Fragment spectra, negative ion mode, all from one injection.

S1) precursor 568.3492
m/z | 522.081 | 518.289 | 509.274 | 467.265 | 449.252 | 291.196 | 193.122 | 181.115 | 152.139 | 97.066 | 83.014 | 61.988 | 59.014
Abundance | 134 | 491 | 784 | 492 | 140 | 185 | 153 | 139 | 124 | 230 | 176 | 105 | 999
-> Ion formula probably C30H50NO9-. Energy setting: 27.5.
Fragment ions: 59.014 = C2H3O2-; 83.014 = C4H3O2-; 97.066 = C6H9O-; 467.265 = C25H39O8-; 518.289 = C29H42O8-•

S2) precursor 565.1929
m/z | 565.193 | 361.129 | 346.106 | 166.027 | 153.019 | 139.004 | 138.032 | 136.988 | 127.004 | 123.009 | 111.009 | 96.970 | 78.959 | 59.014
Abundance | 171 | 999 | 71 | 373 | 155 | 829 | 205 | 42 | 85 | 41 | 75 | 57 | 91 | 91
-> Ion formula probably C27H33O13-. Energy setting: 27.5.
Fragment ions: 59.014 = C2H3O2-; 111.009 = C5H3O3-; 127.004 = C5H3O4-; 138.032 = C7H6O3-•; 153.019 = C7H5O4-; 166.027 = C8H6O4-•; 361.129 = C19H21O7-; 565.193 = precursor

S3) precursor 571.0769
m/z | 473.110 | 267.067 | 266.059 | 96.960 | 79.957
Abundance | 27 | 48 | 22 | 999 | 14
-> Likely inorganic or metal-containing ion. Energy setting: 27.5.

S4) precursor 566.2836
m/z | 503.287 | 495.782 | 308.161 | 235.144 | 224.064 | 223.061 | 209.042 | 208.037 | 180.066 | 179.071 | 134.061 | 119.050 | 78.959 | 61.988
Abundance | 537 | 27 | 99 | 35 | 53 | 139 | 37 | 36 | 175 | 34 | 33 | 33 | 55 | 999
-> No annotation. Energy setting: 27.5.

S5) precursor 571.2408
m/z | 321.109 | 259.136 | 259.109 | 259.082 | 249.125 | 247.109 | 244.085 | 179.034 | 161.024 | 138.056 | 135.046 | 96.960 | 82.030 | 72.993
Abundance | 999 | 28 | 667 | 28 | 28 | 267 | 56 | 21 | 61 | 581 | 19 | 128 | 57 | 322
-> Small ions: 138.056 C7H8NO2-, 82.030 C4H4NO-, 72.993 C2HO3-. Energy setting: 27.5.

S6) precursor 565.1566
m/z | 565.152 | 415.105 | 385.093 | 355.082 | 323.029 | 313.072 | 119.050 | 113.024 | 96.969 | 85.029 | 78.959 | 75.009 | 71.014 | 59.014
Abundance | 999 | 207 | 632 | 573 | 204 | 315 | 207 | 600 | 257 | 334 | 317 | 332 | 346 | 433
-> Losses from the precursor: C6H12O6 to 385.093. Small ions: 113.024 C5H5O3-, 85.029 C4H5O2-, 75.009 C2H3O3-, 71.014 C3H3O2-, 59.014 C2H3O2-. Possible markers: 113.024 (hexuronic acid or hexose fragment). Energy setting: 27.5.

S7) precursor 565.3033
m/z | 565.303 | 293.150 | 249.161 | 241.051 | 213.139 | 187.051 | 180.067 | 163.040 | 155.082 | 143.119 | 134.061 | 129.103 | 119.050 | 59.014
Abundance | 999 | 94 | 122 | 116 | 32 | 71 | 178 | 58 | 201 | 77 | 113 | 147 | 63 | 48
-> Ion formula probably C31H41N4O6-. Energy setting: 27.5.
Structure candidates for C31H42N4O6 [M-H]-, most likely first: O=C(CCCCCNC(=O)NC1CCCCC1)NC(Cc1ccccc1)C(=O)NC(Cc1ccc(O)cc1)C(=O)O: 0.19; not listed: 0.81
Fragment ions: 59.014 = C2H3O2-; 119.050 = C8H7O-; 129.103 = C6H13N2O-; 134.061 = C8H8NO-; 143.119 = C7H15N2O-; 155.082 = C7H11N2O2-; 163.040 = C9H7O3-; 180.067 = C9H10NO3-; 187.051 = C10H7N2O2-; 213.139 = C14H17N2-; 241.051 = C14H9O4-; 249.161 = C14H21N2O2-; 565.303 = precursor

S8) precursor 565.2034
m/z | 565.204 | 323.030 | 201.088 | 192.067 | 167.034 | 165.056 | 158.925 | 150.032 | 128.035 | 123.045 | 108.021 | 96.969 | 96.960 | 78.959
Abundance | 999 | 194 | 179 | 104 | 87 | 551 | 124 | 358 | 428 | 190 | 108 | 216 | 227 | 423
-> Small ions: 128.035 C5H6NO3-, 123.045 C7H7O2-. Energy setting: 27.5.

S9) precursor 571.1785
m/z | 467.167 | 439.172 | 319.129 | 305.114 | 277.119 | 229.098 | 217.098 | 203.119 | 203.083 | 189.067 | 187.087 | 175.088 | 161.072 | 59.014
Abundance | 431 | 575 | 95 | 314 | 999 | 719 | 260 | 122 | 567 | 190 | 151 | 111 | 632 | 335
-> Formula candidates: C24H31N2O14-, score 0.87. Top candidate: [M-H]- of C24H32N2O14. If C24H31N2O14-: assigned ions: 467.167 C21H27N2O10-, 439.172 C20H27N2O9-, 305.114 C15H17N2O5-, 277.119 C14H17N2O4-, 229.098 C13H13N2O2-, 217.098 C12H13N2O2-, 203.119 C12H15N2O-, 203.083 C11H11N2O2-, 189.067 C10H9N2O2-, 187.087 C11H11N2O-, 175.088 C10H11N2O-, 161.072 C9H9N2O-, 59.014 C2H3O2-. Energy setting: 27.5.

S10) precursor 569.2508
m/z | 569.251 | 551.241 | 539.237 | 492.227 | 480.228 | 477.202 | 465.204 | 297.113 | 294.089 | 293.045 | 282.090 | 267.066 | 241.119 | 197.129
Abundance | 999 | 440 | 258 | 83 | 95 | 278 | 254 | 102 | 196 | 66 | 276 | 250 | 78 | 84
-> Losses from the precursor: H2O to 551.241. Energy setting: 27.5.

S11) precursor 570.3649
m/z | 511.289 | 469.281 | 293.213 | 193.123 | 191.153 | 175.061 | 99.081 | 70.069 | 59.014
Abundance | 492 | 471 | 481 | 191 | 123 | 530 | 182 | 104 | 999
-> Small ions: 99.081 C6H11O-, 59.014 C2H3O2-. Energy setting: 27.5.

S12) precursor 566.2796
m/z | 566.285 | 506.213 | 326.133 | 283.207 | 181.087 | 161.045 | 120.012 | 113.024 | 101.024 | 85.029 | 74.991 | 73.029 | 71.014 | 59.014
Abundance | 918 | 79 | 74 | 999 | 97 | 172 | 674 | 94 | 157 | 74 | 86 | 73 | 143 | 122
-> Small ions: 113.024 C5H5O3-, 101.024 C4H5O3-, 85.029 C4H5O2-, 73.029 C3H5O2-, 71.014 C3H3O2-, 59.014 C2H3O2-. Formula candidates: C29H44NO8S-, score 0.38. Energy setting: 27.5.

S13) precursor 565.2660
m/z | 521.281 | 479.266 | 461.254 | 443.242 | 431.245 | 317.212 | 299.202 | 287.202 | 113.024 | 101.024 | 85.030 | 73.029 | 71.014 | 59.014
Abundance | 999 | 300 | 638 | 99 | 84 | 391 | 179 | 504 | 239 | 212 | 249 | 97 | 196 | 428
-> Ion C29H41O11-, likely [M-H]- of C29H42O11; structure open. Energy setting: 27.5.
Fragment ions: 59.014 = C2H3O2-; 71.014 = C3H3O2-; 73.029 = C3H5O2-; 85.030 = C4H5O2-; 101.024 = C4H5O3-; 113.024 = C5H5O3-; 287.202 = C19H27O2-; 299.202 = C20H27O2-; 317.212 = C20H29O3-; 431.245 = C25H35O6-; 461.254 = C26H37O7-; 479.266 = C26H39O8- (C3H2O3 lost)

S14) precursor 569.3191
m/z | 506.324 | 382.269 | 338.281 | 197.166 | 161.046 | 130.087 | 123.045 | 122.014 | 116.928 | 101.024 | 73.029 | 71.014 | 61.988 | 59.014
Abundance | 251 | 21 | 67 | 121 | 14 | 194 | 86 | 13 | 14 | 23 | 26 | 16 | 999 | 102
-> Small ions: 130.087 C6H12NO2-, 123.045 C7H7O2-, 59.014 C2H3O2-. Formula candidates: C27H45N4O9-, score 0.31. Energy setting: 27.5.

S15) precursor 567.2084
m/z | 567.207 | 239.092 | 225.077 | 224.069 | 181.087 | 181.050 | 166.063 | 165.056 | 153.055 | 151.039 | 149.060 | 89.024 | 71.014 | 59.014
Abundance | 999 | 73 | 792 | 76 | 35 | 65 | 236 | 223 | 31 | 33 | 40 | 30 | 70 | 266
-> Ion C27H35O13-, likely [M-H]- of C27H36O13; structure open. Energy setting: 27.5.
Fragment ions: 59.014 = C2H3O2-; 71.014 = C3H3O2-; 149.060 = C9H9O2-; 151.039 = C8H7O3-; 165.056 = C9H9O3-; 166.063 = C9H10O3-•; 181.050 = C9H9O4-; 181.087 = C10H13O3-; 225.077 = C11H13O5-; 567.207 = precursor

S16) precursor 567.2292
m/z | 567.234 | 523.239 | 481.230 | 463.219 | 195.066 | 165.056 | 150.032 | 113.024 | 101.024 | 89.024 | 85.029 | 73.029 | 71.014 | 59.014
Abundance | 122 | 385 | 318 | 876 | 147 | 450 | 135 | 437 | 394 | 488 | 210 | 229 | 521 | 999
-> Ion C24H39O15-, likely [M-H]- of C24H40O15; structure open. Energy setting: 27.5.
Fragment ions: 59.014 = C2H3O2-; 71.014 = C3H3O2-; 73.029 = C3H5O2-; 85.029 = C4H5O2-; 89.024 = C3H5O3-; 101.024 = C4H5O3-; 113.024 = C5H5O3-; 150.032 = C8H6O3-•; 165.056 = C9H9O3-; 195.066 = C10H11O4-; 463.219 = C21H35O11-; 481.230 = C21H37O12- (C3H2O3 lost); 567.234 = precursor

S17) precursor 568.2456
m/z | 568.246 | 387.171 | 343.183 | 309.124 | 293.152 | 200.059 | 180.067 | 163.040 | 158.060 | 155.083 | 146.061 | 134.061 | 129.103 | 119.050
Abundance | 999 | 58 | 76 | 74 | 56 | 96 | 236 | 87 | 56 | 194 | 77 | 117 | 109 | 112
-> Formula candidates: C33H34N3O6-, score 0.56. Top candidate: [M-H]- of C33H35N3O6. If C33H34N3O6-: fragments: 387.171 C24H23N2O3-, 343.183 C23H23N2O-, 309.124 C18H17N2O3-, 293.152 C15H21N2O4-, 180.067 C9H10NO3-, 163.040 C9H7O3-, 155.083 C7H11N2O2-, 146.061 C9H8NO-, 134.061 C8H8NO-, 129.103 C6H13N2O-, 119.050 C8H7O-. Energy setting: 27.5.

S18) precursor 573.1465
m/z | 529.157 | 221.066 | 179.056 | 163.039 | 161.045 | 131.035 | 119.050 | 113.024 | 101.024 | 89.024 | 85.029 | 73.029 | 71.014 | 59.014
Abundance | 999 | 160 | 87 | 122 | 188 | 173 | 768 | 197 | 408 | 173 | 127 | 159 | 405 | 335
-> Ion formula probably C24H29O16-. Energy setting: 27.5.
Fragment ions: 59.014 = C2H3O2-; 71.014 = C3H3O2-; 73.029 = C3H5O2-; 85.029 = C4H5O2-; 89.024 = C3H5O3-; 101.024 = C4H5O3-; 113.024 = C5H5O3-; 119.050 = C8H7O-; 131.035 = C5H7O4-; 161.045 = C6H9O5-; 163.039 = C9H7O3-; 179.056 = C6H11O6-; 221.066 = C8H13O7-; 529.157 = C23H29O14- (CO2 lost)

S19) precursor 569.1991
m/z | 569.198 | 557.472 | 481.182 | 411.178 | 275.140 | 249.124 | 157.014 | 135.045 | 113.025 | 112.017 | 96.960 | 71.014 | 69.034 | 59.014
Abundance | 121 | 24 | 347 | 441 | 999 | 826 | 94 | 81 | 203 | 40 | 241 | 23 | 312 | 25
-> Formula candidates: C25H33N2O13-, score 0.78. Top candidate: [M-H]- of C25H34N2O13. If C25H33N2O13-: fragments: 481.182 C22H29N2O10-, 411.178 C19H27N2O8-, 275.140 C15H19N2O3-, 249.124 C13H17N2O3-, 157.014 C6H5O5-, 135.045 C8H7O2-, 113.025 C5H5O3-, 69.034 C4H5O-. Energy setting: 27.5.

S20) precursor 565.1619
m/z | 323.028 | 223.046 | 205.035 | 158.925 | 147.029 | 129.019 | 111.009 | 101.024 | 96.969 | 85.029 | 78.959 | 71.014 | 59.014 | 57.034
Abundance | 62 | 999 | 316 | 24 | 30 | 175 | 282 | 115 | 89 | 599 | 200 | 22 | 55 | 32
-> Small ions: 111.009 C5H3O3-, 101.024 C4H5O3-, 85.029 C4H5O2-, 59.014 C2H3O2-. Energy setting: 27.5.

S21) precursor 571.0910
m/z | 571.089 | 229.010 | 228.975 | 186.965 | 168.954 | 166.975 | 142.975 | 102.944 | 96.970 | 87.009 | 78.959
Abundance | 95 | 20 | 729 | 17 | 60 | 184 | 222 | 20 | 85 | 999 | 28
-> Likely inorganic or metal-containing ion. Energy setting: 27.5.

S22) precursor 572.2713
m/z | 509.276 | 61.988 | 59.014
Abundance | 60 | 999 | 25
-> Ion formula probably C27H42NO12-. Energy setting: 27.5.

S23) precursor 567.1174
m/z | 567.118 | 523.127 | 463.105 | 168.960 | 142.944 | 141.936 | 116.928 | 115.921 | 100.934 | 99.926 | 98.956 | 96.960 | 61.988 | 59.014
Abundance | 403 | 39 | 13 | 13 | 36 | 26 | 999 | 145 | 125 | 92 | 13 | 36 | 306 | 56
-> Likely inorganic or metal-containing ion. Energy setting: 27.5.

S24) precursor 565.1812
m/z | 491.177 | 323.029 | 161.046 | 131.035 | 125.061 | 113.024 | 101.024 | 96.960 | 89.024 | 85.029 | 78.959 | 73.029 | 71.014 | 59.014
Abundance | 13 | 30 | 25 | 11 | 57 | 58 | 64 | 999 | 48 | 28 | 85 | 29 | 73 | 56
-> Small ions: 125.061 C7H9O2-, 113.024 C5H5O3-, 101.024 C4H5O3-, 71.014 C3H3O2-, 59.014 C2H3O2-. Energy setting: 27.5.

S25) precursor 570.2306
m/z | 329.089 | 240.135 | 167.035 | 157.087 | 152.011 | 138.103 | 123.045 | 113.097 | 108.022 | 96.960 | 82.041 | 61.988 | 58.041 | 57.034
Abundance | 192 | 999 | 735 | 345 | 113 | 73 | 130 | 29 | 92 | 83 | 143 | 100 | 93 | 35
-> Small ions: 157.087 C8H13O3-, 138.103 C7H12N3-, 123.045 C7H7O2-, 82.041 C3H4N3-. Energy setting: 27.5.

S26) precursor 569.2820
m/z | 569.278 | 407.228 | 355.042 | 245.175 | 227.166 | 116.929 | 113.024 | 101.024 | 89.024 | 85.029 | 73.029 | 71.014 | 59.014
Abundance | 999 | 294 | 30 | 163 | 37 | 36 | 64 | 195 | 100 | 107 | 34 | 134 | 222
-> Losses from the precursor: C12H20O10 to 245.175. Small ions: 113.024 C5H5O3-, 101.024 C4H5O3-, 89.024 C3H5O3-, 85.029 C4H5O2-, 73.029 C3H5O2-, 71.014 C3H3O2-, 59.014 C2H3O2-. Possible markers: 113.024 (hexuronic acid or hexose fragment), 89.024 (lactate). Energy setting: 27.5.

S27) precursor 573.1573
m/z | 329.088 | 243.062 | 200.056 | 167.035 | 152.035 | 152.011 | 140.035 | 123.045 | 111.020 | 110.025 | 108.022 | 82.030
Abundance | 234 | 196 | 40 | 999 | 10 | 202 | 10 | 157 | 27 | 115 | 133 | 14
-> Formula candidates: C23H29N2O15-, score 0.64. Top candidate: [M-H]- of C23H30N2O15. If C23H29N2O15-: peaks explained: 329.088 C14H17O9-, 243.062 C9H11N2O6-, 200.056 C8H10NO5-, 167.035 C8H7O4-, 123.045 C7H7O2-, 110.025 C5H4NO2-. Energy setting: 27.5.

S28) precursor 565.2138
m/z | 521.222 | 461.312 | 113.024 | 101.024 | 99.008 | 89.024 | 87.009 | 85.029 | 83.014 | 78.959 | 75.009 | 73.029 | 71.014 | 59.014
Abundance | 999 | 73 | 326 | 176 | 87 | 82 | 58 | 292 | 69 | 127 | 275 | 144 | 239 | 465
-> Ion C24H37O15-, likely [M-H]- of C24H38O15; structure open. Energy setting: 27.5.
Fragment ions: 59.014 = C2H3O2-; 71.014 = C3H3O2-; 73.029 = C3H5O2-; 75.009 = C2H3O3-; 83.014 = C4H3O2-; 85.029 = C4H5O2-; 87.009 = C3H3O3-; 89.024 = C3H5O3-; 99.008 = C4H3O3-; 101.024 = C4H5O3-; 113.024 = C5H5O3-

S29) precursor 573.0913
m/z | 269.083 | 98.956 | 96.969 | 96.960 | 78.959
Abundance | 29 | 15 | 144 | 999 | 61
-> Likely inorganic or metal-containing ion. Energy setting: 27.5.

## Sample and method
Species named by the depositors: Selaginella moellendorffii
Mass spectrometer: Q Exactive
Data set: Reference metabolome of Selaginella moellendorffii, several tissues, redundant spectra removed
